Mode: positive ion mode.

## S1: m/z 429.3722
135.0805:87[C9H11O+] 149.0947:106[C10H13O+] 163.0759:75[C10H11O2+] 163.1108:136[C11H15O+] 165.0892:999[C10H13O2+] 166.0913:98 175.1095:53[C12H15O+] 177.0897:277[C11H13O2+] 177.1233:94 178.0952:77 187.1087:71[C13H15O+] 189.1243:109[C13H17O+] 191.1054:270[C12H15O2+] 203.1058:54[C13H15O2+] 205.1207:249[C13H17O2+] 219.1367:191[C14H19O2+] 233.1521:91[C15H21O2+] 289.2177:94
Call: Ion C29H49O2+, likely [M+H]+ of C29H48O2; structure open. Retention 608 s.
Structure candidates for C29H48O2 [M+H]+, most likely first: C=C(C)CCCC(C)CCCC(C)CCCC1(C)CCc2c(C)c(O)c(C)c(C)c2O1 (30%); C=C(C)C(CCC(C)CCCC(C)C)CCC1(C)CCc2c(C)c(O)c(C)c(C)c2O1 (3%); none of these (67%)

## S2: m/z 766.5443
95.0852:22 184.0724:999 185.0769:56 191.1256:26 203.1768:46[C15H23+] 265.2494:39 269.2249:23 330.2821:42 339.2884:160[C21H39O3+] 340.2931:41 341.3049:100 342.3100:22 361.2728:23 623.5016:56 625.5190:342[C41H69O4+] 626.5233:161 627.5313:225[C41H71O4+] 628.5353:77
Call: Best ion formula, uncertain: C43H77NO8P+. This scan alone may not settle the call. Retention 566 s.

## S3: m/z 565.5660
281.2953:163[C18H37N2+] 282.2793:985[C18H36NO+] 283.2829:218 299.3046:224[C18H39N2O+] 309.3269:123[C20H41N2+] 310.3109:999[C20H40NO+] 311.3138:211 312.3156:27 327.3383:162[C20H43N2O+] 328.3387:35 565.5714:33
Call: Likely N-[2-(hexadecanoylamino)ethyl]octadecanamide, CCCCCCCCCCCCCCCCCC(=O)NCCNC(=O)CCCCCCCCCCCCCCC or a close isomer (C36H72N2O2, [M+H]+). Class: Fatty Acyls. Retention 562 s.
Structure candidates for C36H72N2O2 [M+H]+, most likely first: N-[2-(hexadecanoylamino)ethyl]octadecanamide, CCCCCCCCCCCCCCCCCC(=O)NCCNC(=O)CCCCCCCCCCCCCCC (73%); none of these (27%)

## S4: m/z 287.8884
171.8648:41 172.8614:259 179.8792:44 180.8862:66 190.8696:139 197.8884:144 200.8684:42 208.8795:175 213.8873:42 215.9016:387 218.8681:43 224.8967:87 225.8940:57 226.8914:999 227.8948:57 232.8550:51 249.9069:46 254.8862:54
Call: Reads as inorganic or metal-containing ion. Retention 742 s.

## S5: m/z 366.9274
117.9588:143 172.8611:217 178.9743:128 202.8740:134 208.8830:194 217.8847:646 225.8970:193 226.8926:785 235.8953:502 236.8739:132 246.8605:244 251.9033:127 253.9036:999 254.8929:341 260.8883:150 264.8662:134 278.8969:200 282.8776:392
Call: Reads as inorganic or metal-containing ion. Retention 742 s.

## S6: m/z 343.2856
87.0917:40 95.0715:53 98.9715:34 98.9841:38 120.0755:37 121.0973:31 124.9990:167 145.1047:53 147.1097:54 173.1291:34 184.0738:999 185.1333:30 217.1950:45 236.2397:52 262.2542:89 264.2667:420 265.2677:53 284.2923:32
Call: Candidate ion formulas, none certain: C21H35N4+ (score 0.15, explains 51%). Retention 512 s.

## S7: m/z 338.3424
93.0683:443[C7H9+] 95.0838:574[C7H11+] 97.0636:390[C6H9O+] 97.0987:665[C7H13+] 100.0729:568 107.0830:679[C8H11+] 109.0992:596[C8H13+] 111.0778:579[C7H11O+] 111.1139:395 114.0884:501 121.0985:759[C9H13+] 125.0938:363[C8H13O+] 135.1143:999[C10H15+] 139.1087:344 149.1302:513[C11H17+] 296.3302:377[C20H42N+ loss of C2H2O] 303.3049:345[C22H39+ loss of H2O + NH3] 338.3451:483
Call: A weak lead: FA 22:1 amide, C22H43NO, [M+H]+. Retention 546 s.

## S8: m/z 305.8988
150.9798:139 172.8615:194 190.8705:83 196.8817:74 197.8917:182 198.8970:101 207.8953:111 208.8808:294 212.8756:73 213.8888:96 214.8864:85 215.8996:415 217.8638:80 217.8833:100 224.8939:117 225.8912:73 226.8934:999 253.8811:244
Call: Reads as inorganic or metal-containing ion. This scan alone may not settle the call. Retention 748 s.

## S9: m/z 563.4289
184.0732:142 247.1693:67[C16H23O2+] 248.1635:25 283.1836:133[C14H28NaO4+] 339.2489:999 340.2557:280 341.2592:29 341.3022:31 561.4164:36 563.4211:200
Call: Best ion formula, uncertain: C32H60NaO6+. Retention 509 s.

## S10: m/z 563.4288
112.9888:29 184.0735:291 216.0246:29 231.0158:37 237.1123:30 238.8641:30 247.1682:87[C16H23O2+] 248.1693:39 325.0099:30 339.2487:999 340.2527:332 341.2048:49 341.2533:30 341.3113:51 433.0405:30 526.2497:31 561.4100:115 563.4304:229[C32H60NaO6+ (precursor)]
Call: Best ion formula, uncertain: C32H60NaO6+. Retention 504 s.

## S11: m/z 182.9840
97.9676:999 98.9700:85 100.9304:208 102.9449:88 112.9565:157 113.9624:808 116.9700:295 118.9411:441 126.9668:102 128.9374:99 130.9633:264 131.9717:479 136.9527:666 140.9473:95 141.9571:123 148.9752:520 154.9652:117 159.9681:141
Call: Reads as inorganic or metal-containing ion. Retention 749 s.

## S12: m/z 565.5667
281.2949:173[C18H37N2+] 282.2785:999[C18H36NO+] 283.2792:232 284.2867:29 299.3051:164[C18H39N2O+] 300.3101:36 309.3258:190[C20H41N2+] 310.3105:979[C20H40NO+] 311.3138:217 312.3189:30 327.3375:188[C20H43N2O+] 328.3389:30 565.5696:44
Call: Likely N-[2-(hexadecanoylamino)ethyl]octadecanamide, CCCCCCCCCCCCCCCCCC(=O)NCCNC(=O)CCCCCCCCCCCCCCC or a close isomer (C36H72N2O2, [M+H]+). Class: Fatty Acyls. Retention 564 s.
Structure candidates for C36H72N2O2 [M+H]+, most likely first: N-[2-(hexadecanoylamino)ethyl]octadecanamide, CCCCCCCCCCCCCCCCCC(=O)NCCNC(=O)CCCCCCCCCCCCCCC (73%); none of these (27%)

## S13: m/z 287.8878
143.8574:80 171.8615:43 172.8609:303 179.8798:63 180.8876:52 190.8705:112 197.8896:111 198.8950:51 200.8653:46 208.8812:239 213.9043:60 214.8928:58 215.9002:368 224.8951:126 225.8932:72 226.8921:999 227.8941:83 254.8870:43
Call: Reads as inorganic or metal-containing ion. Retention 746 s.

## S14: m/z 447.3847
107.0838:99[C8H11+] 135.0784:313[C9H11O+] 137.0941:67[C9H13O+] 139.0739:61[C8H11O2+] 149.0951:90[C10H13O+] 151.0747:55[C9H11O2+] 163.0731:51[C10H11O2+] 163.1095:116[C11H15O+] 165.0888:999[C10H13O2+] 166.0940:105 177.0868:138 177.1262:48[C12H17O+] 191.1073:107[C12H15O2+] 205.1166:128 275.1965:59[C18H27O2+] 429.3691:243[C29H49O2+ loss of H2O] 430.3702:70 447.3838:63[C29H51O3+ (precursor)]
Call: Ion C29H51O3+, likely [M+H]+ of C29H50O3; structure open. Class: Prenol lipids. Retention 593 s.
Structure candidates for C29H50O3 [M+H]+, most likely first: Tocopherylquinone, CC1=C(C)C(=O)C(CCC(C)(O)CCCC(C)CCCC(C)CCCC(C)C)=C(C)C1=O (30%); Cc1c(C)c2c(c(C)c1O)CCC(C)(CCCC(C)CC(O)CC(C)CCCC(C)C)O2 (13%); CC1=C(C)C2=C(CCC(C)(CCCC(C)CCCC(C)CCCC(C)C)O2)C(C)(O)C1=O (12%); 13-hydroxy-alpha-tocopherol, Cc1c(C)c2c(c(C)c1O)CCC(C)(CCCC(C)CCCC(C)CCCC(C)CO)O2 (5%); none of these (40%)

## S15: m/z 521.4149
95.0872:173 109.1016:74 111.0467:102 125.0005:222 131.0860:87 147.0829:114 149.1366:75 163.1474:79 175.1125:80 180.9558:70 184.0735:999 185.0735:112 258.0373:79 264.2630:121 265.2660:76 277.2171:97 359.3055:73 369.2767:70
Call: Small ions: 163.1474 C12H19+, 109.1016 C8H13+. Retention 491 s.

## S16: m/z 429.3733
137.0932:50[C9H13O+] 149.0950:120[C10H13O+] 151.0737:58[C9H11O2+] 159.1138:47[C12H15+] 163.1093:182[C11H15O+] 165.0557:47 165.0900:999[C10H13O2+] 166.0933:84 167.0699:188 173.1313:48[C13H17+] 175.1089:72[C12H15O+] 177.0889:236[C11H13O2+] 191.1058:211[C12H15O2+] 193.0872:45 201.1259:56[C14H17O+] 205.1212:189[C13H17O2+] 219.1382:89[C14H19O2+] 429.3723:85[C29H49O2+ (precursor)]
Call: Best ion formula, uncertain: C29H49O2+. Retention 590 s.
Structure candidates, most likely first: Cc1c(C)c2c(c(C)c1O)C=CC(C)(CCCC(C)CCCC(C)CCCC(C)C)O2 as [M+H]+ (30%); Tocopherylquinone, CC1=C(C)C(=O)C(CCC(C)(O)CCCC(C)CCCC(C)CCCC(C)C)=C(C)C1=O as [M+H-H2O]+ (7%); none of these (63%)

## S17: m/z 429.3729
137.0575:111[C8H9O2+] 149.0962:234[C10H13O+] 151.0758:204[C9H11O2+] 163.1107:183[C11H15O+] 165.0543:148 165.0889:999[C10H13O2+] 167.0695:461 175.1132:100 177.0903:278[C11H13O2+] 179.0689:80 189.0896:117[C12H13O2+] 189.1236:87 191.1072:328[C12H15O2+] 193.0849:107 203.1056:87[C13H15O2+] 205.1209:275[C13H17O2+] 207.1012:127 219.1339:126[C14H19O2+]
Call: Best ion formula, uncertain: C29H49O2+. Retention 588 s.
Structure candidates, most likely first: Cc1c(C)c2c(c(C)c1O)C=CC(C)(CCCC(C)CCCC(C)CCCC(C)C)O2 as [M+H]+ (30%); Tocopherylquinone, CC1=C(C)C(=O)C(CCC(C)(O)CCCC(C)CCCC(C)CCCC(C)C)=C(C)C1=O as [M+H-H2O]+ (7%); none of these (63%)

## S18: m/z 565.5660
159.1074:22 281.2930:148[C18H37N2+] 282.2241:45 282.2773:952[C18H36NO+] 283.2791:195 299.3006:131[C18H39N2O+] 300.3043:48 309.3221:142[C20H41N2+] 310.3074:999[C20H40NO+] 311.3091:257 312.3148:37 327.3341:145[C20H43N2O+] 328.3353:50 565.5698:31
Call: Likely N-[2-(hexadecanoylamino)ethyl]octadecanamide, CCCCCCCCCCCCCCCCCC(=O)NCCNC(=O)CCCCCCCCCCCCCCC or a close isomer (C36H72N2O2, [M+H]+). Class: Fatty Acyls. Retention 559 s.
Structure candidates for C36H72N2O2 [M+H]+, most likely first: N-[2-(hexadecanoylamino)ethyl]octadecanamide, CCCCCCCCCCCCCCCCCC(=O)NCCNC(=O)CCCCCCCCCCCCCCC (73%); none of these (27%)

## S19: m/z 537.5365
95.0862:33 281.3008:192 282.2795:999[C18H36NO+] 283.2830:230 284.2829:58 299.2721:39 299.3067:200[C18H39N2O+]
Call: [M+H]+ of C34H68N2O2; a weak lead is N-[2-(hexadecanoylamino)ethyl]hexadecanamide, CCCCCCCCCCCCCCCC(=O)NCCNC(=O)CCCCCCCCCCCCCCC or something close to it. Class: Fatty Acyls. Retention 674 s.
Structure candidates for C34H68N2O2 [M+H]+, most likely first: N-[2-(hexadecanoylamino)ethyl]hexadecanamide, CCCCCCCCCCCCCCCC(=O)NCCNC(=O)CCCCCCCCCCCCCCC (40%); none of these (60%)

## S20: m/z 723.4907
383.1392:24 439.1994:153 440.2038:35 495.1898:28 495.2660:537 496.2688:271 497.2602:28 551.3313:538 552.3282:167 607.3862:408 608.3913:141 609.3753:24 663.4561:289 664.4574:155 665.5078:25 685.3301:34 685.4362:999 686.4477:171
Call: Best ion formula, uncertain: C39H73NaO8P+. This ion alone may not settle the call. Some main peaks are unassigned, so the spectrum may be mixed. Retention 639 s.

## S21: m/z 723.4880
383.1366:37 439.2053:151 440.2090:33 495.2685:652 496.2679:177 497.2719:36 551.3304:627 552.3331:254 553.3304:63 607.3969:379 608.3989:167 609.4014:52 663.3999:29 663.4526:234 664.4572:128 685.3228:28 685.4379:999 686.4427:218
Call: Best ion formula, uncertain: C39H73NaO8P+. This ion alone may not settle the call. Some main peaks are unassigned, so the spectrum may be mixed. Retention 642 s.

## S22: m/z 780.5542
146.9795:999 184.0724:897 465.2376:64[C25H38O6P+] 573.4847:42[C37H65O4+] 575.5051:322 576.5081:123 595.4726:83[C39H63O4+] 596.4711:38 597.4868:685 598.4904:274 599.4943:68 719.4642:64 720.4658:37 721.4812:500[C41H70O8P+ loss of C3H9N] 722.4874:222 723.4943:51[C41H72O8P+ loss of C3H7N] 778.5414:64 780.5551:572[C44H79NO8P+ (precursor)]
Call: Best ion formula, uncertain: C44H79NO8P+. Retention 728 s.

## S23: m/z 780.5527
124.9922:31 146.9793:300[C2H5NaO4P+] 184.0710:999 185.0782:45 386.2692:27 465.2106:22 575.5030:122 576.5106:32 595.4699:45 597.4848:199 598.4976:70 721.4775:133[C39H71NaO8P+ loss of C3H9N] 722.4807:92 723.4864:21 778.5426:28 780.5526:167[C42H80NNaO8P+ (precursor)]
Call: Best ion formula, uncertain: C42H80NNaO8P+. Class: Glycerophospholipids. Retention 725 s.

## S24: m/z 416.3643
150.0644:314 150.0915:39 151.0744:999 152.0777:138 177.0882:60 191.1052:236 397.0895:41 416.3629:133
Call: Candidate ion formulas, none certain: C26H46N3O+ (score 0.27, explains 81%). Retention 599 s.

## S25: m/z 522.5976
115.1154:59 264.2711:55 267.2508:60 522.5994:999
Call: Best ion formula, uncertain: C36H76N+. Retention 632 s.

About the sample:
Sample origin: Homo sapiens
Mass spectrometer: maXis
This injection: material: plasma
Study: S aureus infection biomarkers
